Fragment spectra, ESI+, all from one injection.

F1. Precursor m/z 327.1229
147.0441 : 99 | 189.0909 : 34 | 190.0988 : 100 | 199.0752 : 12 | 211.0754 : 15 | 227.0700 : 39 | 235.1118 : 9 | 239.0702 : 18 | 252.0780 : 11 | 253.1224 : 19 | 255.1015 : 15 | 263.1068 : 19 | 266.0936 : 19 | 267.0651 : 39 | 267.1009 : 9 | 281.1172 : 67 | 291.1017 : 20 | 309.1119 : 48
No confident formula. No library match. It comes off at 2.5 min.

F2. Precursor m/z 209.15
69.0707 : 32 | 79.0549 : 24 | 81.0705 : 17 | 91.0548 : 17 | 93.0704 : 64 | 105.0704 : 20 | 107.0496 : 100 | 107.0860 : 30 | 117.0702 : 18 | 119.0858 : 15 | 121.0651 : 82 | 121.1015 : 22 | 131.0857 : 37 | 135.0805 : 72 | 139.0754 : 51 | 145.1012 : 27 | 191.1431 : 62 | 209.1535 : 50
No confident formula. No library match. It comes off at 2.5 min.

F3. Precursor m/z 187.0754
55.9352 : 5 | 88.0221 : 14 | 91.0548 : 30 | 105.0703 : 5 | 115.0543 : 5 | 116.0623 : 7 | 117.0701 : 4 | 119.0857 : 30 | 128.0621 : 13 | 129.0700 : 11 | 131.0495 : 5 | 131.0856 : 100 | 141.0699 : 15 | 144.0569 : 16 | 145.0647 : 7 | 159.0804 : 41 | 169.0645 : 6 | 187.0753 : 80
Low-mass fragments fit 131.0856 C10H11+, 129.0700 C10H9+, 91.0548 C7H7+. Commonly read as 91.0548 (benzyl or tropylium), though other structures fit. No confident formula. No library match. It comes off at 2.5 min.

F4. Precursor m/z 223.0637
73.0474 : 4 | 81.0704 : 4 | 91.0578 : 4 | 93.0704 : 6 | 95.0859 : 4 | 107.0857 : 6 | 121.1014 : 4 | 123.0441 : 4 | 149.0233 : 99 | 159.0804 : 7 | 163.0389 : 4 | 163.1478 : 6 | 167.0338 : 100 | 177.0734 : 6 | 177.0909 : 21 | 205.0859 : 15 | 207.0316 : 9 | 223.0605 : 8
Low-mass fragments fit 107.0857 C8H11+, 93.0704 C7H9+. No confident formula. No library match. It comes off at 2.5 min.

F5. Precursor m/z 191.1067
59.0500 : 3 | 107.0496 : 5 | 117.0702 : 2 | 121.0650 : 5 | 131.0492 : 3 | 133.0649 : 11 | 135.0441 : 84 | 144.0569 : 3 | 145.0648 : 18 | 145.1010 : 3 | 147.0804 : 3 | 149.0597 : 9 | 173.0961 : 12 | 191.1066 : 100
Low-mass fragments fit 133.0649 C9H9O+, 121.0650 C8H9O+, 107.0496 C7H7O+. No confident formula. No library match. It comes off at 2.5 min.

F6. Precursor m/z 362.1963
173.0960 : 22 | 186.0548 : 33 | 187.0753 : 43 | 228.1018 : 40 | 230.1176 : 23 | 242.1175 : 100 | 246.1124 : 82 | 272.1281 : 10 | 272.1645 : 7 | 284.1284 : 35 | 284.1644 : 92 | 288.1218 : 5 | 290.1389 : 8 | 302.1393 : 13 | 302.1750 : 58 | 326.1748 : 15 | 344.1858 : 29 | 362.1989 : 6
No confident formula. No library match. It comes off at 2.5 min.

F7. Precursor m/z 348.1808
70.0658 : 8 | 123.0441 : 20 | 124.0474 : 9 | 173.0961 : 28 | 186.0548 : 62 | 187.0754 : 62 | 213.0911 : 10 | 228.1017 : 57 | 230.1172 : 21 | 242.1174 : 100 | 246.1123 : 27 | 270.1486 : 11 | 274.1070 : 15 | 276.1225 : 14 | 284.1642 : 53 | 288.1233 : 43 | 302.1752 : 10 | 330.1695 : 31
Low-mass fragments fit 123.0441 C7H7O2+, 70.0658 C4H8N+. No confident formula. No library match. It comes off at 2.5 min.

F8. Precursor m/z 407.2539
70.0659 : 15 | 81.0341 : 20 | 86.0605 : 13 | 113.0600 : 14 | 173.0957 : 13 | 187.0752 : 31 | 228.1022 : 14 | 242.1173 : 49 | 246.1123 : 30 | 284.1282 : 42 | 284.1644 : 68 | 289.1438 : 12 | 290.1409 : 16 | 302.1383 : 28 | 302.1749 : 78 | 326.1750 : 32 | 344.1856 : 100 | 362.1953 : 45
Low-mass fragments fit 113.0600 C6H9O2+, 86.0605 C4H8NO+, 81.0341 C5H5O+. No confident formula. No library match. It comes off at 2.5 min.

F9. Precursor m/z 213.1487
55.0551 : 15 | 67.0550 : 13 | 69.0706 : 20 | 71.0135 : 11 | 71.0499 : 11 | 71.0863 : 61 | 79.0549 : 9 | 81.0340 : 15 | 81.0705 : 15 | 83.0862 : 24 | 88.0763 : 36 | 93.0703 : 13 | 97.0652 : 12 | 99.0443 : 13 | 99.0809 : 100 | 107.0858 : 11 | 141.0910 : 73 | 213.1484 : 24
Low-mass fragments fit 107.0858 C8H11+, 99.0809 C6H11O+, 99.0443 C5H7O2+, 97.0652 C6H9O+, 93.0703 C7H9+, 83.0862 C6H11+, 81.0705 C6H9+, 81.0340 C5H5O+, 79.0549 C6H7+, 71.0863 C5H11+. No confident formula. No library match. It comes off at 2.5 min.

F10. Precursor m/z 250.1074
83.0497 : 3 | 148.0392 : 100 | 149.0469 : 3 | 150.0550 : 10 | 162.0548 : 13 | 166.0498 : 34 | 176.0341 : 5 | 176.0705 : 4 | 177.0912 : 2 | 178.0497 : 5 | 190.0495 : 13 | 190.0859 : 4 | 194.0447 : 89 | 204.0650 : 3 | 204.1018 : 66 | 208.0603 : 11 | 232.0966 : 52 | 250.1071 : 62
Low-mass fragments fit 150.0550 C8H8NO2+. No confident formula. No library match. It comes off at 2.5 min.

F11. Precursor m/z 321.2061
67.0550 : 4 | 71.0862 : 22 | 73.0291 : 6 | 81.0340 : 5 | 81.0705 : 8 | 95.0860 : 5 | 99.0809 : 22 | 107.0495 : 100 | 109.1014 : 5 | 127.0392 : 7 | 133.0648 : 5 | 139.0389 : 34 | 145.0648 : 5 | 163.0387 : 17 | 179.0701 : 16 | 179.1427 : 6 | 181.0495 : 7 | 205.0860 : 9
Low-mass fragments fit 127.0392 C6H7O3+, 109.1014 C8H13+, 107.0495 C7H7O+, 99.0809 C6H11O+, 81.0705 C6H9+, 73.0291 C3H5O2+, 71.0862 C5H11+. No confident formula. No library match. It comes off at 2.5 min.

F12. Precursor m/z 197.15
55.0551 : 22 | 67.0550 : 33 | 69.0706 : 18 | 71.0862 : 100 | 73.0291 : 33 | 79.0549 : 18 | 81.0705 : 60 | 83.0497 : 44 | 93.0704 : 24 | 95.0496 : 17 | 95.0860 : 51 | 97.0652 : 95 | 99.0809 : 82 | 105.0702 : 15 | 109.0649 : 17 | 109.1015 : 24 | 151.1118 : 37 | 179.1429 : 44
Possibly a dimer of the ion at 99.0809. Low-mass fragments fit 71.0862 C5H11+. No confident formula. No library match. It comes off at 2.5 min.

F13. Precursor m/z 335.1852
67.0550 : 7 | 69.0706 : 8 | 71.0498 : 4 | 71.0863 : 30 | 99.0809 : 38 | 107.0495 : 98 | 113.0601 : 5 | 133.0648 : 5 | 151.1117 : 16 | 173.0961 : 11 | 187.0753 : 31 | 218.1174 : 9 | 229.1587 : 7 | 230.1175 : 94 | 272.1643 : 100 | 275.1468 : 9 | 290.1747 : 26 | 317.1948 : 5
Low-mass fragments fit 113.0601 C6H9O2+, 107.0495 C7H7O+, 99.0809 C6H11O+, 71.0863 C5H11+. No confident formula. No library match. It comes off at 2.5 min.

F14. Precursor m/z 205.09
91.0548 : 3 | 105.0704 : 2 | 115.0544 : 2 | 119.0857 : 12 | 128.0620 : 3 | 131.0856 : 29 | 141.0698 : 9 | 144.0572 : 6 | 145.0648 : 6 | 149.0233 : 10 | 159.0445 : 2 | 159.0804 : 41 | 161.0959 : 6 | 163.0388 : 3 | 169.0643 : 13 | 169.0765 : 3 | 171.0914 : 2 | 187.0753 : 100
Likely calcium adduct ion: CaC11H17O+. It comes off at 2.5 min.

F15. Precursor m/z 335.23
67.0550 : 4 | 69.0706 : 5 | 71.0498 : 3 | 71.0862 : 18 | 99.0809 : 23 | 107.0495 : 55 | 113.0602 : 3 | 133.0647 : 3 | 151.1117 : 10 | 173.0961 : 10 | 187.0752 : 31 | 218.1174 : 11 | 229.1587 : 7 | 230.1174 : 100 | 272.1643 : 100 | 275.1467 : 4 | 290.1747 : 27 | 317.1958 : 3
Low-mass fragments fit 107.0495 C7H7O+, 99.0809 C6H11O+, 71.0862 C5H11+. No confident formula. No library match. It comes off at 2.5 min.

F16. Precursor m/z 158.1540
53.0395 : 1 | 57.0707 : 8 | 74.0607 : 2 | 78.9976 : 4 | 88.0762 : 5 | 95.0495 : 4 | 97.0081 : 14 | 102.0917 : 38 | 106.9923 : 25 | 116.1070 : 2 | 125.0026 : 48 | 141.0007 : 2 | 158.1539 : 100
Low-mass fragments fit 102.0917 C5H12NO+, 88.0762 C4H10NO+. No confident formula. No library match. It comes off at 2.6 min.

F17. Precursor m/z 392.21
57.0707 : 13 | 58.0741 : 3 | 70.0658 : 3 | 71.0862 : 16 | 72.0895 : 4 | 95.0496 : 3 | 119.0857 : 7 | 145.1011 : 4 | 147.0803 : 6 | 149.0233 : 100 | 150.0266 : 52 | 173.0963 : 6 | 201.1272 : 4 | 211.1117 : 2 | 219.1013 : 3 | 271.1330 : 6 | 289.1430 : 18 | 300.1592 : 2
Reads as metal adduct ion. It comes off at 2.6 min.

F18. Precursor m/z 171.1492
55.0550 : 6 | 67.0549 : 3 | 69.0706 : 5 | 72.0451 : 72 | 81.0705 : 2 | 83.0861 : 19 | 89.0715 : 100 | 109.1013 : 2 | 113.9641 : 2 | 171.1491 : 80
Low-mass fragments fit 89.0715 C3H9N2O+, 83.0861 C6H11+, 72.0451 C3H6NO+. No confident formula. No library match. It comes off at 2.6 min.

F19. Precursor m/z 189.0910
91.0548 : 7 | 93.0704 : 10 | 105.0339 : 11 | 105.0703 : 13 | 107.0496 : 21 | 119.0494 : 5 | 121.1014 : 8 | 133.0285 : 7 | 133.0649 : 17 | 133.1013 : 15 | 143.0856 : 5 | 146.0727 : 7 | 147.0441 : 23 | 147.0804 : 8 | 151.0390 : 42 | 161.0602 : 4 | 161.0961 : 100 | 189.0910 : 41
Low-mass fragments fit 143.0856 C11H11+, 133.1013 C10H13+, 133.0649 C9H9O+, 107.0496 C7H7O+, 105.0703 C8H9+, 93.0704 C7H9+, 91.0548 C7H7+. No confident formula. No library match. It comes off at 2.6 min.

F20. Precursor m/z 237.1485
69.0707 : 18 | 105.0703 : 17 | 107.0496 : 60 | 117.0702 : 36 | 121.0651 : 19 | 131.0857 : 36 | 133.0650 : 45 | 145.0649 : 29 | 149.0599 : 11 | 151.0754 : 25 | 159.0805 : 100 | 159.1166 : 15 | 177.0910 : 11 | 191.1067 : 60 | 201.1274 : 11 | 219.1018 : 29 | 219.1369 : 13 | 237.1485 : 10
Low-mass fragments fit 133.0650 C9H9O+, 131.0857 C10H11+, 121.0651 C8H9O+, 117.0702 C9H9+, 107.0496 C7H7O+, 105.0703 C8H9+. No confident formula. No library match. It comes off at 2.6 min.

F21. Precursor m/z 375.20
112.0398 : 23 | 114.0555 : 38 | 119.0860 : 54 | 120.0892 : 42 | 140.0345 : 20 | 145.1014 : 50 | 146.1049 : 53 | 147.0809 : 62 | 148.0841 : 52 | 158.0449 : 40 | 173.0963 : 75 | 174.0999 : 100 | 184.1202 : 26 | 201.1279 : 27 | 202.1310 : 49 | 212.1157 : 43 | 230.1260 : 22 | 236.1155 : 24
Ion C21H28NO5+, likely [M+H]+ of C21H27NO5; structure open. What was isolated is the M+1 isotope of that ion. It comes off at 2.6 min.

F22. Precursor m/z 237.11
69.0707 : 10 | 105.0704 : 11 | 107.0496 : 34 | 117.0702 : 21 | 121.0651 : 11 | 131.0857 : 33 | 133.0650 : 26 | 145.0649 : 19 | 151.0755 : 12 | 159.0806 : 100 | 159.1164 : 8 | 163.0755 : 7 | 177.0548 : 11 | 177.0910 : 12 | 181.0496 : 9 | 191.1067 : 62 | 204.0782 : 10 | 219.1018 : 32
No confident formula. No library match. It comes off at 2.6 min.

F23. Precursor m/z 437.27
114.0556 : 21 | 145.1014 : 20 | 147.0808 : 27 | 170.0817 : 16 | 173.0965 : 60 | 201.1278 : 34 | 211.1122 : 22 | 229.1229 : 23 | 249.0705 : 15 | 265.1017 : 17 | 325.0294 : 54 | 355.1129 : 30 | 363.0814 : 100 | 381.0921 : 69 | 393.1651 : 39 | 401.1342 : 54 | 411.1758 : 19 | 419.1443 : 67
Low-mass fragments fit 170.0817 C8H12NO3+, 145.1014 C11H13+, 114.0556 C5H8NO2+. No confident formula. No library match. It comes off at 2.6 min.

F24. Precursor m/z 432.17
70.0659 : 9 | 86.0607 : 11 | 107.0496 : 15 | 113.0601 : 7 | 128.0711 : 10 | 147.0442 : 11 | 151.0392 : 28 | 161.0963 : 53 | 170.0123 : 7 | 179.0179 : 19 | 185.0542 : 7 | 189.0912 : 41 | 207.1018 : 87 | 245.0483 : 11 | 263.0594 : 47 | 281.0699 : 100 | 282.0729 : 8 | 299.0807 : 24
Low-mass fragments fit 161.0963 C11H13O+, 151.0392 C8H7O3+, 128.0711 C6H10NO2+, 113.0601 C6H9O2+, 107.0496 C7H7O+, 86.0607 C4H8NO+. No confident formula. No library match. It comes off at 2.6 min.

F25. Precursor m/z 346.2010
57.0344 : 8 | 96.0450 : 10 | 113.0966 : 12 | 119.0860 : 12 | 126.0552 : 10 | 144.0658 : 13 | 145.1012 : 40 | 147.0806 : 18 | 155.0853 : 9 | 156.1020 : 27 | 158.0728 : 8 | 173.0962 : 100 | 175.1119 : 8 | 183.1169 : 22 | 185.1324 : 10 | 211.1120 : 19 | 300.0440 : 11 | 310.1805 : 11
Low-mass fragments fit 156.1020 C8H14NO2+, 147.0806 C10H11O+, 144.0658 C6H10NO3+, 126.0552 C6H8NO2+, 119.0860 C9H11+, 113.0966 C7H13O+, 96.0450 C5H6NO+. No confident formula. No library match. It comes off at 2.7 min.

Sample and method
Organism or sample type: Penicillium sp.
MS platform: Q-Exactive Plus
Study design: Penicillium sp. was grown on potato dextrose broth that had been depleted by solid-phase extraction, over successive generations. The design probes how depleted medium affects metabolite production.
Preparation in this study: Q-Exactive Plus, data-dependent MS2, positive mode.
Sample: method: Q-Exactive Plus, ddMS2, positive mode; medium: potato dextrose broth, SPE-depleted
Project: Penicillium sp SPE DepletedMedia
Tags: Penicillium
